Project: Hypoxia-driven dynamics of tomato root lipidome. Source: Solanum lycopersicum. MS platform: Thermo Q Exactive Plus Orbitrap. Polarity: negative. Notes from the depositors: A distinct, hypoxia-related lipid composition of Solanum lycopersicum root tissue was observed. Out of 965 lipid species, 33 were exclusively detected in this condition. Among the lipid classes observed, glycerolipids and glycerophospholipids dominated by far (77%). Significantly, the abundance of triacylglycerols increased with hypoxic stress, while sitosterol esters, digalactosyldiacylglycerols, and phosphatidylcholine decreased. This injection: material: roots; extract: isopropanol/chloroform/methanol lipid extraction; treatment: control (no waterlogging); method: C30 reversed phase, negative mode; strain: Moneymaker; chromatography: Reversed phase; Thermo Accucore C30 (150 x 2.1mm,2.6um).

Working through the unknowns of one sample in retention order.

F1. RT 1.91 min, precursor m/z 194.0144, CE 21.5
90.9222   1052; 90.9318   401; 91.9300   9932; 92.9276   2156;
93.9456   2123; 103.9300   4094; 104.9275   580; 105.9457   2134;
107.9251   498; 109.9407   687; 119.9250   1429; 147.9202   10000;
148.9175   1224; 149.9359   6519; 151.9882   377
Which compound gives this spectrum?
Likely inorganic or metal-containing ion. The spectrum may be mixed.

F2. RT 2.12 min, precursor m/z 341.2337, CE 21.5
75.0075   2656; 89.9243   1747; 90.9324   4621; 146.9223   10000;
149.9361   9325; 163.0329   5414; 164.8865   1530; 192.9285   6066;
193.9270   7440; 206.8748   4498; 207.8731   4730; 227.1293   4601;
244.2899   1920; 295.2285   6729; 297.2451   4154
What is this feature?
The ion is C19H33O5-. Some main peaks are unassigned, so the spectrum may be mixed. The spectrum may be mixed.

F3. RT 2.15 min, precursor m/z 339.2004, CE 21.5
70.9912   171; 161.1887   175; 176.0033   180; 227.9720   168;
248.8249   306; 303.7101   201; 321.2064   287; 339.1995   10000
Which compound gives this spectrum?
Ion formula probably C19H31O3S-. A better scan would help confirm this.

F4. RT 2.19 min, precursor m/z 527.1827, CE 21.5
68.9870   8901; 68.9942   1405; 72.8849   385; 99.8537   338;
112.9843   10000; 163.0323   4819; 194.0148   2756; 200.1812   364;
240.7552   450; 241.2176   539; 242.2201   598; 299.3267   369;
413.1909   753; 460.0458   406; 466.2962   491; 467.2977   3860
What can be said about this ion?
Ion formula probably C25H30F3N2O5S-. This ion alone may not settle the call.

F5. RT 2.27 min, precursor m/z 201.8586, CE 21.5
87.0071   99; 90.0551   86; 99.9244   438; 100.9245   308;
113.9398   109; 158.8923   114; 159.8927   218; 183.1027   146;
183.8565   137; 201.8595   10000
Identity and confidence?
Likely inorganic or metal-containing ion.

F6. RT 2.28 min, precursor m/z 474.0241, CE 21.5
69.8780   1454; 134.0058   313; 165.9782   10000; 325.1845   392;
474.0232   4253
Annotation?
Likely inorganic or metal-containing ion.

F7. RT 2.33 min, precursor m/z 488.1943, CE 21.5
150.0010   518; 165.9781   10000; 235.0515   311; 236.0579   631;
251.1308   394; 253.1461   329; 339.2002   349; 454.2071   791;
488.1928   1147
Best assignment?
Likely formula C26H35NO4S2 ([M-H]-, ion C26H34NO4S2-).

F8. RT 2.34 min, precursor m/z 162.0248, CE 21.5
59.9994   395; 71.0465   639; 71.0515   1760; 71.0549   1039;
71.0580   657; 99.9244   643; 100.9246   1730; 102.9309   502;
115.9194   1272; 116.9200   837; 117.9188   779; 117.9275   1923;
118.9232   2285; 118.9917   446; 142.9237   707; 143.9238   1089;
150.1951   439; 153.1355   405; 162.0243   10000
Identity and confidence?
Likely inorganic or metal-containing ion.
